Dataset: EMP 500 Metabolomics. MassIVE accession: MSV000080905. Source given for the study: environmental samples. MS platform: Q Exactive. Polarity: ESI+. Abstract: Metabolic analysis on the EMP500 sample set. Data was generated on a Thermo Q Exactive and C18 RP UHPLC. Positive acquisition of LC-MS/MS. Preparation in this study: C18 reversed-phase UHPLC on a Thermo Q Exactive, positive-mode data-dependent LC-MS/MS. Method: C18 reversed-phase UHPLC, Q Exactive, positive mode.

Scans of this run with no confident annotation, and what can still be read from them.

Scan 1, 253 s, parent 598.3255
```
67.0545 | 0.216 C5H7+
69.0703 | 0.113 C5H9+
81.0700 | 0.437 C6H9+
83.0856 | 0.123 C6H11+
93.0700 | 0.112 C7H9+
95.0856 | 0.455 C7H11+
97.1012 | 0.113 C7H13+
105.0702 | 0.070 C8H9+
107.0856 | 0.112 C8H11+
109.1012 | 0.340 C8H13+
119.0854 | 0.092 C9H11+
121.1011 | 0.241 C9H13+
123.1167 | 0.242 C9H15+
133.1011 | 0.163 C10H13+
135.1167 | 0.144 C10H15+
137.1324 | 0.094 C10H17+
147.1168 | 0.128 C11H15+
149.1323 | 0.132 C11H17+
151.1482 | 0.083 C11H19+
161.1326 | 0.197 C12H17+
163.1482 | 0.171 C12H19+
165.1639 | 0.111 C12H21+
175.1479 | 0.164 C13H19+
179.1794 | 0.096 C13H23+
245.2263 | 0.815 C18H29+
263.2366 | 1.000 C18H31O+
264.2406 | 0.081
337.2732 | 0.471 C21H37O3+
```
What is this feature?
A weak lead: SQMG 18:2, C27H48O11S, [M+NH4]+. Estimated probability 0.57.

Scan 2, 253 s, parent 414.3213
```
67.0546 | 0.333 C5H7+
69.0701 | 0.429 C5H9+
81.0700 | 0.401 C6H9+
89.0598 | 0.490
93.0699 | 0.460 C7H9+
95.0856 | 0.561 C7H11+
97.0648 | 0.297 C6H9O+
101.0712 | 0.251
107.0857 | 0.331 C8H11+
109.0648 | 0.393 C7H9O+
109.1009 | 0.254 C8H13+
119.0857 | 0.421 C9H11+
121.1011 | 0.368 C9H13+
133.0414 | 0.244
133.0647 | 1.000 C9H9O+
133.1012 | 0.304 C10H13+
147.0570 | 0.244
147.1169 | 0.631 C11H15+
151.1120 | 0.234 C10H15O+
161.1324 | 0.338 C12H17+
171.1166 | 0.449 C13H15+
189.1274 | 0.352 C13H17O+
257.1906 | 0.255
275.2004 | 0.607
277.2155 | 0.497
289.2164 | 0.362
343.2032 | 0.232
351.2530 | 0.935 C21H35O4+ loss of C2H9NO
```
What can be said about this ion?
C23H44NO5+; most likely C23H40O5 as [M+NH4]+. No structure assigned. A better scan would help confirm this. Estimated probability 0.90.
Structure candidates for C23H40O5 [M+NH4]+, most likely first: 0.11 Pimilprost, CCCCC(C)CC(O)C=CC1C(O)CC2CC(CCOCC(=O)OC)CC21; 0.03 CCCCC(C)CC(O)C=CC1C(O)CC(=O)C1CCCCCCC(=O)OC; 0.86 other

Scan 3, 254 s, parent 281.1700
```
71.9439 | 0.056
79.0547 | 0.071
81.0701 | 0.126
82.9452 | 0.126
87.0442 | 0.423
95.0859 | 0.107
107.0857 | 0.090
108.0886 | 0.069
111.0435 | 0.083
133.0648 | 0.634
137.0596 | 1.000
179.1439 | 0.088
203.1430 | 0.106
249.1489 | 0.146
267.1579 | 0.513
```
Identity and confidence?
By mass alone: 107.0857 C8H11+, 95.0859 C7H11+, 87.0442 C4H7O2+, 81.0701 C6H9+, 79.0547 C6H7+. No formula scored well. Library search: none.

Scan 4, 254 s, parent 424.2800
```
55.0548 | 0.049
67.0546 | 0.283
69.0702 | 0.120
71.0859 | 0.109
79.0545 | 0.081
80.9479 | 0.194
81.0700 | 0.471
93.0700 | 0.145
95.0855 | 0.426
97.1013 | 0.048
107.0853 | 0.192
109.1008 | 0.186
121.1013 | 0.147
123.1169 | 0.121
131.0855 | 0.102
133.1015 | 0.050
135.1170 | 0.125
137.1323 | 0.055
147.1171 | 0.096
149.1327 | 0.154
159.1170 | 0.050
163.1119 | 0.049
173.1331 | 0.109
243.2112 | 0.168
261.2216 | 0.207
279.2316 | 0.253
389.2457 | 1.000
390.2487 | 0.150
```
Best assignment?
By mass alone: 173.1331 C13H17+, 149.1327 C11H17+, 147.1171 C11H15+, 137.1323 C10H17+, 135.1170 C10H15+, 131.0855 C10H11+, 123.1169 C9H15+, 121.1013 C9H13+, 109.1008 C8H13+, 107.0853 C8H11+, 95.0855 C7H11+, 93.0700 C7H9+, 81.0700 C6H9+, 79.0545 C6H7+, 71.0859 C5H11+, 69.0702 C5H9+, 67.0546 C5H7+. Candidate ion formulas, none certain: C20H43NO6P+ 0.19. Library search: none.

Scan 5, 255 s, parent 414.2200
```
67.0546 | 0.387 C5H7+
69.0702 | 0.445 C5H9+
81.0700 | 0.493 C6H9+
83.0856 | 0.429 C6H11+
93.0699 | 0.584 C7H9+
95.0855 | 0.492 C7H11+
105.0699 | 0.368 C8H9+
107.0855 | 0.426 C8H11+
109.0647 | 0.411 C7H9O+
109.1011 | 0.271 C8H13+
111.0805 | 0.407 C7H11O+
119.0855 | 0.464 C9H11+
121.1011 | 0.382 C9H13+
133.1011 | 0.389 C10H13+
145.1011 | 0.355 C11H13+
147.0571 | 0.950
147.1167 | 0.513 C11H15+
159.1166 | 0.346 C12H15+
161.1325 | 0.373 C12H17+
171.1165 | 0.352 C13H15+
173.1325 | 0.353 C13H17+
189.1274 | 0.430 C13H17O+
257.1899 | 0.449 C18H25O+
275.2001 | 1.000 C18H27O2+
289.2155 | 0.630 C19H29O2+
307.2257 | 0.367 C17H29N3O2+•
311.1767 | 0.325 C19H23N2O2+
343.2038 | 0.364 C23H25N3+•
```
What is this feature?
Ion formula probably C23H32N3O2S+. Estimated probability 0.69.

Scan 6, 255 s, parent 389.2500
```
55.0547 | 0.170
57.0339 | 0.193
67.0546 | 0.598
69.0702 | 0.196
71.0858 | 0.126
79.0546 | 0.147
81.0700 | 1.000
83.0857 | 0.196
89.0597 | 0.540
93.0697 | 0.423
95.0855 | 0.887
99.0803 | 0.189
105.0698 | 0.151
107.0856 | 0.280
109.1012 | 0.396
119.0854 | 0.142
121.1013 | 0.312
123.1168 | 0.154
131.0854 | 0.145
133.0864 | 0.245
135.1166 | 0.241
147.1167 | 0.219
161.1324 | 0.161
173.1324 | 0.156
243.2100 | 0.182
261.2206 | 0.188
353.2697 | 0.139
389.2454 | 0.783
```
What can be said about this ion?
By mass alone: 173.1324 C13H17+, 161.1324 C12H17+, 147.1167 C11H15+, 135.1166 C10H15+, 133.0864 C6H13O3+, 131.0854 C10H11+, 123.1168 C9H15+, 121.1013 C9H13+, 119.0854 C9H11+, 109.1012 C8H13+, 107.0856 C8H11+, 105.0698 C8H9+, 95.0855 C7H11+, 93.0697 C7H9+, 89.0597 C4H9O2+, 83.0857 C6H11+, 81.0700 C6H9+, 79.0546 C6H7+, 71.0858 C5H11+, 69.0702 C5H9+, 67.0546 C5H7+, 57.0339 C3H5O+, 55.0547 C4H7+. Candidate ion formulas, none certain: C18H38NaO7+ 0.13. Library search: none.

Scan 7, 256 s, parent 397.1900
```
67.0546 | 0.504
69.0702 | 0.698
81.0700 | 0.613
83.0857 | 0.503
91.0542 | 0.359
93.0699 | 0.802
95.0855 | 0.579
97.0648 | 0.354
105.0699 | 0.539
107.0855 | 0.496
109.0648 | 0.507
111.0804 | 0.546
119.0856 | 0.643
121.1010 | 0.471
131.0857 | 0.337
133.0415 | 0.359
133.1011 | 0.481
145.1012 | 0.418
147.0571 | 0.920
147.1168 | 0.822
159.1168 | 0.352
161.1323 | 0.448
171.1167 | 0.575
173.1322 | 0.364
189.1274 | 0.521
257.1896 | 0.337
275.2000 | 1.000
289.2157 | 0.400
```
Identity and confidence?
By mass alone: 173.1322 C13H17+, 171.1167 C13H15+, 161.1323 C12H17+, 159.1168 C12H15+, 147.1168 C11H15+, 145.1012 C11H13+, 133.1011 C10H13+, 131.0857 C10H11+, 121.1010 C9H13+, 119.0856 C9H11+, 111.0804 C7H11O+, 109.0648 C7H9O+, 107.0855 C8H11+, 105.0699 C8H9+, 97.0648 C6H9O+, 95.0855 C7H11+, 93.0699 C7H9+, 91.0542 C7H7+, 83.0857 C6H11+, 81.0700 C6H9+, 69.0702 C5H9+, 67.0546 C5H7+. No formula scored well. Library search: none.

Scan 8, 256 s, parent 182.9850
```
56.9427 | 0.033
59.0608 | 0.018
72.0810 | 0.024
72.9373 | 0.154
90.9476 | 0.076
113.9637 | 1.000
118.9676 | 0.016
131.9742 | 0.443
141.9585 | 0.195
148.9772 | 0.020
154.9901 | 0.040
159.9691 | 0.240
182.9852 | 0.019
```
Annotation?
Reads as inorganic or metal-containing ion. Estimated probability 0.80.
